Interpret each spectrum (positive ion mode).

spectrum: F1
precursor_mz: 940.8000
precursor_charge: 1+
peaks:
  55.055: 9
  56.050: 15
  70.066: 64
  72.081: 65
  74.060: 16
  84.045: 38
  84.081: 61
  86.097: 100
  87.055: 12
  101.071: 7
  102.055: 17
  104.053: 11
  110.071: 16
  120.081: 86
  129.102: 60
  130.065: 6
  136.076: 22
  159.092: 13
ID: Fragments with one fitting formula: 159.092 C10H11N2+, 136.076 C8H10NO+, 130.065 C9H8N+, 129.102 C6H13N2O+, 120.081 C8H10N+, 110.071 C5H8N3+, 102.055 C4H8NO2+, 101.071 C4H9N2O+, 87.055 C3H7N2O+, 86.097 C5H12N+, 84.081 C5H10N+, 84.045 C4H6NO+, 74.060 C3H8NO+, 72.081 C4H10N+, 70.066 C4H8N+, 56.050 C3H6N+, 55.055 C4H7+. Commonly read as 136.076 (tyrosine immonium), 120.081 (phenylalanine immonium), 110.071 (histidine immonium), though other structures fit. RT = 4.2 min

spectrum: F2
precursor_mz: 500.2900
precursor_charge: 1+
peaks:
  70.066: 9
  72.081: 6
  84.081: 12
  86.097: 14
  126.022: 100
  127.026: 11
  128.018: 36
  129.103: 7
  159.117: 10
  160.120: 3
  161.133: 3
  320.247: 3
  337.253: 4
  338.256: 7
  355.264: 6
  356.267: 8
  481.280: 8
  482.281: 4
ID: Fragments with one fitting formula: 159.117 C12H15+, 129.103 C6H13N2O+, 86.097 C5H12N+, 84.081 C5H10N+, 72.081 C4H10N+, 70.066 C4H8N+. RT = 3.9 min

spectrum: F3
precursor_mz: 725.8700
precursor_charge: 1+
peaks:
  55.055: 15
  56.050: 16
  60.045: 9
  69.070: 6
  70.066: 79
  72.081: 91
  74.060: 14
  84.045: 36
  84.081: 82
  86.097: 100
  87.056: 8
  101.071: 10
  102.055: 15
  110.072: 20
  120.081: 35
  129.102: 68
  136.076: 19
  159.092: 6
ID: Fragments with one fitting formula: 159.092 C10H11N2+, 136.076 C8H10NO+, 129.102 C6H13N2O+, 120.081 C8H10N+, 110.072 C5H8N3+, 102.055 C4H8NO2+, 101.071 C4H9N2O+, 87.056 C3H7N2O+, 86.097 C5H12N+, 84.081 C5H10N+, 84.045 C4H6NO+, 74.060 C3H8NO+, 72.081 C4H10N+, 70.066 C4H8N+, 69.070 C5H9+, 60.045 C2H6NO+, 56.050 C3H6N+, 55.055 C4H7+. Commonly read as 136.076 (tyrosine immonium), 120.081 (phenylalanine immonium), 110.072 (histidine immonium), though other structures fit. RT = 4.1 min

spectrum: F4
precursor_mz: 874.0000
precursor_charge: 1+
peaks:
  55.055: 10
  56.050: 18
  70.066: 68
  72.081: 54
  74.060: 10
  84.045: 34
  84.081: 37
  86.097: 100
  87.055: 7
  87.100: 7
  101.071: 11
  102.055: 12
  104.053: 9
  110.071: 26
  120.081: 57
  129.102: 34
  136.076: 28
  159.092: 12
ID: Fragments with one fitting formula: 159.092 C10H11N2+, 136.076 C8H10NO+, 129.102 C6H13N2O+, 120.081 C8H10N+, 110.071 C5H8N3+, 102.055 C4H8NO2+, 101.071 C4H9N2O+, 87.055 C3H7N2O+, 86.097 C5H12N+, 84.081 C5H10N+, 84.045 C4H6NO+, 74.060 C3H8NO+, 72.081 C4H10N+, 70.066 C4H8N+, 56.050 C3H6N+, 55.055 C4H7+. Commonly read as 136.076 (tyrosine immonium), 120.081 (phenylalanine immonium), 110.071 (histidine immonium), though other structures fit. RT = 5.2 min

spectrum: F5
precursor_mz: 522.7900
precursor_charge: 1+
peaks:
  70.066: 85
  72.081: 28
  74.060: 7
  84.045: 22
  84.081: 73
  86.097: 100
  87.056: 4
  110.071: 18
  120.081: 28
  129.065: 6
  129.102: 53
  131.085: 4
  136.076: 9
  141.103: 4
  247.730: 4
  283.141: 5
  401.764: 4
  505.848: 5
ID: Fragments with one fitting formula: 136.076 C8H10NO+, 129.102 C6H13N2O+, 120.081 C8H10N+, 110.071 C5H8N3+, 86.097 C5H12N+, 84.081 C5H10N+, 84.045 C4H6NO+, 74.060 C3H8NO+, 72.081 C4H10N+, 70.066 C4H8N+. Commonly read as 120.081 (phenylalanine immonium), 110.071 (histidine immonium), 86.097 (leucine or isoleucine immonium), though other structures fit. RT = 3.7 min

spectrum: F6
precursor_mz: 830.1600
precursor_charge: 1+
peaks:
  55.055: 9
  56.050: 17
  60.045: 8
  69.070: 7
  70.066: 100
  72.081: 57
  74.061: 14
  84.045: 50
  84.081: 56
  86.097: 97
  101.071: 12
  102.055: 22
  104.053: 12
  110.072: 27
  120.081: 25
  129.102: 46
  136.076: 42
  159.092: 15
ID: Fragments with one fitting formula: 159.092 C10H11N2+, 136.076 C8H10NO+, 129.102 C6H13N2O+, 120.081 C8H10N+, 110.072 C5H8N3+, 102.055 C4H8NO2+, 101.071 C4H9N2O+, 86.097 C5H12N+, 84.081 C5H10N+, 84.045 C4H6NO+, 74.061 C3H8NO+, 72.081 C4H10N+, 70.066 C4H8N+, 69.070 C5H9+, 60.045 C2H6NO+, 56.050 C3H6N+, 55.055 C4H7+. Commonly read as 136.076 (tyrosine immonium), 120.081 (phenylalanine immonium), 110.072 (histidine immonium), though other structures fit. RT = 4.1 min

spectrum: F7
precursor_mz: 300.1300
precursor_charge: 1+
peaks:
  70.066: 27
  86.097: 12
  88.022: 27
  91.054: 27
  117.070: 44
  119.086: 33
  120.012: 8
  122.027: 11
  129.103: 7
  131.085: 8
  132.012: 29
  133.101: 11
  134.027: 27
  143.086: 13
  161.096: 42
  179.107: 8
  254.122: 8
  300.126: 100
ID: Fragments with one fitting formula: 133.101 C10H13+, 131.085 C10H11+, 129.103 C6H13N2O+, 119.086 C9H11+, 91.054 C7H7+, 86.097 C5H12N+, 70.066 C4H8N+. Commonly read as 91.054 (benzyl or tropylium), 86.097 (leucine or isoleucine immonium), 70.066 (proline immonium), though other structures fit. Formula candidates: C11H18N5O5+, score 0.11. RT = 3.2 min

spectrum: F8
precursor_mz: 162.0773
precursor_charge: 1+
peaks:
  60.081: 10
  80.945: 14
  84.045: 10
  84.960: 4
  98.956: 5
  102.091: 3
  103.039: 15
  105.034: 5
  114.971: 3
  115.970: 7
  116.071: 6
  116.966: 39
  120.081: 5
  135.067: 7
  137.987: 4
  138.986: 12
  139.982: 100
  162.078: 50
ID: Best ion formula, uncertain: C7H8N5+. Possibly formed in the source. Much of the strong signal is not assigned to this ion. RT = 0.6 min

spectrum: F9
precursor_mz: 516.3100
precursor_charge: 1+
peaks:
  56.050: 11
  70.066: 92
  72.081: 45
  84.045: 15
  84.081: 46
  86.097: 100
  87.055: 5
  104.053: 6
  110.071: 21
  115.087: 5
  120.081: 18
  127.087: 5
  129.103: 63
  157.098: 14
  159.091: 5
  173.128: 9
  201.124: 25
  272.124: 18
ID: Fragments with one fitting formula: 157.098 C7H13N2O2+, 129.103 C6H13N2O+, 127.087 C6H11N2O+, 120.081 C8H10N+, 115.087 C5H11N2O+, 110.071 C5H8N3+, 86.097 C5H12N+, 84.081 C5H10N+, 84.045 C4H6NO+, 72.081 C4H10N+, 70.066 C4H8N+, 56.050 C3H6N+. Commonly read as 120.081 (phenylalanine immonium), 110.071 (histidine immonium), 86.097 (leucine or isoleucine immonium), though other structures fit. Formula candidates: C25H46N3O6S+, score 0.41. RT = 3.2 min

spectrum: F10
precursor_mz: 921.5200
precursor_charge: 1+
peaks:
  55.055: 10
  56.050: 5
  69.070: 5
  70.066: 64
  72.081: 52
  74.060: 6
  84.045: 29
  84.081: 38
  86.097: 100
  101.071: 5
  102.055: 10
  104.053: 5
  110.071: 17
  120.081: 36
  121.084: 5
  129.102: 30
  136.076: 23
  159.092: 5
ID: Fragments with one fitting formula: 159.092 C10H11N2+, 136.076 C8H10NO+, 129.102 C6H13N2O+, 120.081 C8H10N+, 110.071 C5H8N3+, 102.055 C4H8NO2+, 86.097 C5H12N+, 84.081 C5H10N+, 84.045 C4H6NO+, 74.060 C3H8NO+, 72.081 C4H10N+, 70.066 C4H8N+, 69.070 C5H9+, 55.055 C4H7+. Commonly read as 136.076 (tyrosine immonium), 120.081 (phenylalanine immonium), 110.071 (histidine immonium), though other structures fit. RT = 5.8 min

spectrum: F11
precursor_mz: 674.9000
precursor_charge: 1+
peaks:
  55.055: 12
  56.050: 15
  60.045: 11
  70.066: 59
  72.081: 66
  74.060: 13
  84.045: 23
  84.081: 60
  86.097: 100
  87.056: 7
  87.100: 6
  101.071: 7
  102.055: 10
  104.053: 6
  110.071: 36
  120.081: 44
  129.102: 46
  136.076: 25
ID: Fragments with one fitting formula: 136.076 C8H10NO+, 129.102 C6H13N2O+, 120.081 C8H10N+, 110.071 C5H8N3+, 102.055 C4H8NO2+, 101.071 C4H9N2O+, 87.056 C3H7N2O+, 86.097 C5H12N+, 84.081 C5H10N+, 84.045 C4H6NO+, 74.060 C3H8NO+, 72.081 C4H10N+, 70.066 C4H8N+, 60.045 C2H6NO+, 56.050 C3H6N+, 55.055 C4H7+. Commonly read as 136.076 (tyrosine immonium), 120.081 (phenylalanine immonium), 110.071 (histidine immonium), though other structures fit. RT = 4.6 min

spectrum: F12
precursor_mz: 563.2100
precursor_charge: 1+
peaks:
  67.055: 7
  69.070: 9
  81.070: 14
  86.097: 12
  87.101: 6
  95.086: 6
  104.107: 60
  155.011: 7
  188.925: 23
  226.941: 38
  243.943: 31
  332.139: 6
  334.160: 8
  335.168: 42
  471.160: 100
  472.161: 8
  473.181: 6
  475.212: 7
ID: Fragments with one fitting formula: 104.107 C5H14NO+, 95.086 C7H11+, 86.097 C5H12N+, 81.070 C6H9+, 69.070 C5H9+, 67.055 C5H7+. Commonly read as 104.107 (choline), though other structures fit. RT = 6.4 min

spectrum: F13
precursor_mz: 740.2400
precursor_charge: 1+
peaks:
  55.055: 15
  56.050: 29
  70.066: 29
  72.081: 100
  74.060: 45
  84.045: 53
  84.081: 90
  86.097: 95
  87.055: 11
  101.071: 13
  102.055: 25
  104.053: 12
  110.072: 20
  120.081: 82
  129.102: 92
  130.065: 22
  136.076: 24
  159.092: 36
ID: Fragments with one fitting formula: 159.092 C10H11N2+, 136.076 C8H10NO+, 130.065 C9H8N+, 129.102 C6H13N2O+, 120.081 C8H10N+, 110.072 C5H8N3+, 102.055 C4H8NO2+, 101.071 C4H9N2O+, 87.055 C3H7N2O+, 86.097 C5H12N+, 84.081 C5H10N+, 84.045 C4H6NO+, 74.060 C3H8NO+, 72.081 C4H10N+, 70.066 C4H8N+, 56.050 C3H6N+, 55.055 C4H7+. Commonly read as 159.092 (tryptophan immonium), 136.076 (tyrosine immonium), 130.065 (indole methylene), though other structures fit. RT = 3.9 min

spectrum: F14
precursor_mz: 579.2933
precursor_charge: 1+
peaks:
  67.055: 20  # C5H7+
  69.070: 4  # C5H9+
  81.070: 27  # C6H9+
  86.097: 6
  93.070: 6  # C7H9+
  95.086: 24  # C7H11+
  98.984: 32  # H4O4P+
  104.107: 26
  105.070: 5  # C8H9+
  107.086: 4  # C8H11+
  109.101: 16  # C8H13+
  120.082: 4
  121.101: 5  # C9H13+
  123.117: 5  # C9H15+
  155.011: 100  # C3H8O5P+
  245.227: 12  # C18H29+
  263.238: 22  # C18H31O+
  337.274: 42  # C21H37O3+
ID: Best ion formula, uncertain: C27H48O11P+. Estimated probability 0.81. RT = 6.1 min

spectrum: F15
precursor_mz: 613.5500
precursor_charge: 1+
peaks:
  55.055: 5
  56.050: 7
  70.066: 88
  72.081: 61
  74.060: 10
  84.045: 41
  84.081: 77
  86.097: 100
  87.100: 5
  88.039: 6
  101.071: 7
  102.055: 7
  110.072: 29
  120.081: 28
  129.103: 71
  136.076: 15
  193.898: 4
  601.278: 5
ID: Fragments with one fitting formula: 136.076 C8H10NO+, 129.103 C6H13N2O+, 120.081 C8H10N+, 102.055 C4H8NO2+, 101.071 C4H9N2O+, 88.039 C3H6NO2+, 86.097 C5H12N+, 84.081 C5H10N+, 84.045 C4H6NO+, 74.060 C3H8NO+, 72.081 C4H10N+, 70.066 C4H8N+, 56.050 C3H6N+, 55.055 C4H7+. Commonly read as 136.076 (tyrosine immonium), 120.081 (phenylalanine immonium), 86.097 (leucine or isoleucine immonium), though other structures fit. Formula candidates: C36H73N2O5+, score 0.18. RT = 3.6 min

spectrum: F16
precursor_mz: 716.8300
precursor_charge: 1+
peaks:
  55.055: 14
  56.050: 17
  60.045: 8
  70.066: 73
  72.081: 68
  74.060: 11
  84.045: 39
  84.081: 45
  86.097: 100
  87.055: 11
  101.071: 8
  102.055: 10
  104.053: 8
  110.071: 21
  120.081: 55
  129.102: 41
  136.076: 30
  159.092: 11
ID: Fragments with one fitting formula: 159.092 C10H11N2+, 136.076 C8H10NO+, 129.102 C6H13N2O+, 120.081 C8H10N+, 110.071 C5H8N3+, 102.055 C4H8NO2+, 101.071 C4H9N2O+, 87.055 C3H7N2O+, 86.097 C5H12N+, 84.081 C5H10N+, 84.045 C4H6NO+, 74.060 C3H8NO+, 72.081 C4H10N+, 70.066 C4H8N+, 60.045 C2H6NO+, 56.050 C3H6N+, 55.055 C4H7+. Commonly read as 136.076 (tyrosine immonium), 120.081 (phenylalanine immonium), 110.071 (histidine immonium), though other structures fit. RT = 5.0 min

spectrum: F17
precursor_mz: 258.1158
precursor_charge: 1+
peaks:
  67.055: 7  # C5H7+
  70.065: 7  # C4H8N+
  84.045: 6  # C4H6NO+
  86.006: 34  # C3H4NS+
  86.097: 22  # C5H12N+
  88.040: 9  # C3H6NO2+
  93.070: 7  # C7H9+
  97.011: 27  # C5H5S+
  120.081: 8  # C8H10N+
  132.012: 93  # C4H6NO2S+
  140.068: 100
  141.072: 11
  157.910: 5
  195.085: 7  # C11H15OS+ loss of CH5NO2
  212.111: 48  # C11H18NOS+ loss of CH2O2
  217.188: 5
  230.121: 35  # C11H20NO2S+ loss of CO
  258.116: 64  # C12H20NO3S+ precursor
ID: The ion is C12H20NO3S+. Another ion of the same compound would help confirm this. Estimated probability 0.97. RT = 2.8 min

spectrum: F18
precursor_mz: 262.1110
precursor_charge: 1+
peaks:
  70.065: 44  # C4H8N+
  84.081: 28  # C5H10N+
  86.006: 19  # C3H4NS+
  86.097: 34  # C5H12N+
  86.990: 12  # C3H3OS+
  95.086: 38  # C7H11+
  110.071: 11
  120.081: 33  # C8H10N+
  129.103: 12
  132.012: 81  # C4H6NO2S+
  132.995: 57  # C4H5O3S+
  137.042: 12  # C8H9S+
  140.107: 30  # C8H14NO+
  198.095: 35  # C10H16NOS+ loss of CH2O2 + H2O
  216.105: 21  # C10H18NO2S+ loss of CH2O2
  244.101: 11  # C11H18NO3S+ loss of H2O
  245.084: 23  # C11H17O4S+ loss of NH3
  262.111: 100  # C11H20NO4S+ precursor
ID: Ion C11H20NO4S+, likely [M+H]+ of C11H19NO4S; structure open. Likely class: Carboxylic acids and derivatives. Estimated probability 0.84. RT = 2.4 min.
Candidates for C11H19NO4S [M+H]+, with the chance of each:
O=C(O)CCCCCCC1NC(C(=O)O)CS1 (in silico) (0.19)
none of these (0.81)

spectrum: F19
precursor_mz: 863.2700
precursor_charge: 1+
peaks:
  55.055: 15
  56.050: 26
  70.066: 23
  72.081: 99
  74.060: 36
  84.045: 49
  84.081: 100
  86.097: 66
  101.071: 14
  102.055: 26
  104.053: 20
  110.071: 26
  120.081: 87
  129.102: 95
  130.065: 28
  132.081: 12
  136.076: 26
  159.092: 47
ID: Fragments with one fitting formula: 159.092 C10H11N2+, 136.076 C8H10NO+, 132.081 C9H10N+, 130.065 C9H8N+, 129.102 C6H13N2O+, 120.081 C8H10N+, 110.071 C5H8N3+, 102.055 C4H8NO2+, 101.071 C4H9N2O+, 86.097 C5H12N+, 84.081 C5H10N+, 84.045 C4H6NO+, 74.060 C3H8NO+, 72.081 C4H10N+, 70.066 C4H8N+, 56.050 C3H6N+, 55.055 C4H7+. Commonly read as 159.092 (tryptophan immonium), 136.076 (tyrosine immonium), 130.065 (indole methylene), though other structures fit. RT = 4.0 min

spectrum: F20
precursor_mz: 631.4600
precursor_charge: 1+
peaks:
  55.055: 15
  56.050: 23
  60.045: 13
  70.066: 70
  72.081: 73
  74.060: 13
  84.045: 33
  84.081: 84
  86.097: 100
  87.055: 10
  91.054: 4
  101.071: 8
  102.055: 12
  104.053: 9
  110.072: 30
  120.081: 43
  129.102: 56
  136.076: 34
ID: Fragments with one fitting formula: 136.076 C8H10NO+, 129.102 C6H13N2O+, 120.081 C8H10N+, 110.072 C5H8N3+, 102.055 C4H8NO2+, 101.071 C4H9N2O+, 87.055 C3H7N2O+, 86.097 C5H12N+, 84.081 C5H10N+, 84.045 C4H6NO+, 74.060 C3H8NO+, 72.081 C4H10N+, 70.066 C4H8N+, 60.045 C2H6NO+, 56.050 C3H6N+, 55.055 C4H7+. Commonly read as 136.076 (tyrosine immonium), 120.081 (phenylalanine immonium), 110.072 (histidine immonium), though other structures fit. RT = 4.4 min

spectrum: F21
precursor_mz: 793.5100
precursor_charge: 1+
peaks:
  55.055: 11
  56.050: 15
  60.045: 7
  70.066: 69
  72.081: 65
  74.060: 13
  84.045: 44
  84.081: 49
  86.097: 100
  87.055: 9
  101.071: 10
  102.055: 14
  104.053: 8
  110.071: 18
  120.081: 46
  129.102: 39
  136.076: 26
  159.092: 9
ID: Fragments with one fitting formula: 159.092 C10H11N2+, 136.076 C8H10NO+, 129.102 C6H13N2O+, 120.081 C8H10N+, 110.071 C5H8N3+, 102.055 C4H8NO2+, 101.071 C4H9N2O+, 87.055 C3H7N2O+, 86.097 C5H12N+, 84.081 C5H10N+, 84.045 C4H6NO+, 74.060 C3H8NO+, 72.081 C4H10N+, 70.066 C4H8N+, 60.045 C2H6NO+, 56.050 C3H6N+, 55.055 C4H7+. Commonly read as 136.076 (tyrosine immonium), 120.081 (phenylalanine immonium), 110.071 (histidine immonium), though other structures fit. RT = 4.7 min

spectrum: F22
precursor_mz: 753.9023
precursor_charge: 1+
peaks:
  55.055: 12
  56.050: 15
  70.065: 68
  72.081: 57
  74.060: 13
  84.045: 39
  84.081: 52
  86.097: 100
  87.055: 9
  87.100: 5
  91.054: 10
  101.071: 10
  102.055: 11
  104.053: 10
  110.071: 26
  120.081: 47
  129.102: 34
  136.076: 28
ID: Fragments with one fitting formula: 136.076 C8H10NO+, 129.102 C6H13N2O+, 120.081 C8H10N+, 110.071 C5H8N3+, 102.055 C4H8NO2+, 101.071 C4H9N2O+, 91.054 C7H7+, 87.055 C3H7N2O+, 86.097 C5H12N+, 84.081 C5H10N+, 84.045 C4H6NO+, 74.060 C3H8NO+, 72.081 C4H10N+, 70.065 C4H8N+, 56.050 C3H6N+, 55.055 C4H7+. Commonly read as 136.076 (tyrosine immonium), 120.081 (phenylalanine immonium), 110.071 (histidine immonium), though other structures fit. RT = 5.6 min

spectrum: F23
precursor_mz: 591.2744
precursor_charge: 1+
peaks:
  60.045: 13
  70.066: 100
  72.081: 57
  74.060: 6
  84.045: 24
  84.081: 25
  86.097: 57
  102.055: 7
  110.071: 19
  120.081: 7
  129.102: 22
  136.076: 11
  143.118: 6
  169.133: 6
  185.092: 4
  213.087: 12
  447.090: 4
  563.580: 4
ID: Fragments with one fitting formula: 143.118 C7H15N2O+, 129.102 C6H13N2O+, 120.081 C8H10N+, 110.071 C5H8N3+, 102.055 C4H8NO2+, 86.097 C5H12N+, 84.081 C5H10N+, 84.045 C4H6NO+, 74.060 C3H8NO+, 72.081 C4H10N+, 70.066 C4H8N+, 60.045 C2H6NO+. Commonly read as 110.071 (histidine immonium), 86.097 (leucine or isoleucine immonium), 84.081 (lysine or pipecolate immonium), though other structures fit. RT = 2.8 min

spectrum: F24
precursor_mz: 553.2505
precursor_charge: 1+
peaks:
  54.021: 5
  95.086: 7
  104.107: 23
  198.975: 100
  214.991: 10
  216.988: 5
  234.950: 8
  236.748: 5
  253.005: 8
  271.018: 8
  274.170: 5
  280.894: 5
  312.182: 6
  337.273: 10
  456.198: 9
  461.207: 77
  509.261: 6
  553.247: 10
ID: Fragments with one fitting formula: 104.107 C5H14NO+, 95.086 C7H11+. Commonly read as 104.107 (choline), though other structures fit. RT = 6.5 min

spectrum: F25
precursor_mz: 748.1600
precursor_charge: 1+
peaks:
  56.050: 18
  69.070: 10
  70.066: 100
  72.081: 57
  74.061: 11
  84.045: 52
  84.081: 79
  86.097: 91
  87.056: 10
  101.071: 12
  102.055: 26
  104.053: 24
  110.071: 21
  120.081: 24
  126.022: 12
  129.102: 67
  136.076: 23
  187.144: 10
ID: Fragments with one fitting formula: 136.076 C8H10NO+, 129.102 C6H13N2O+, 120.081 C8H10N+, 110.071 C5H8N3+, 102.055 C4H8NO2+, 101.071 C4H9N2O+, 87.056 C3H7N2O+, 86.097 C5H12N+, 84.081 C5H10N+, 84.045 C4H6NO+, 74.061 C3H8NO+, 72.081 C4H10N+, 70.066 C4H8N+, 69.070 C5H9+, 56.050 C3H6N+. Commonly read as 136.076 (tyrosine immonium), 120.081 (phenylalanine immonium), 110.071 (histidine immonium), though other structures fit. RT = 3.9 min

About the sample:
Sample origin: Mus musculus
Acquired on: Q Exactive
Method: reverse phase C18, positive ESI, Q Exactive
Extract: methanol-water (1:1)
Data set: ABX 3D Mouse Plates 1-16
Repository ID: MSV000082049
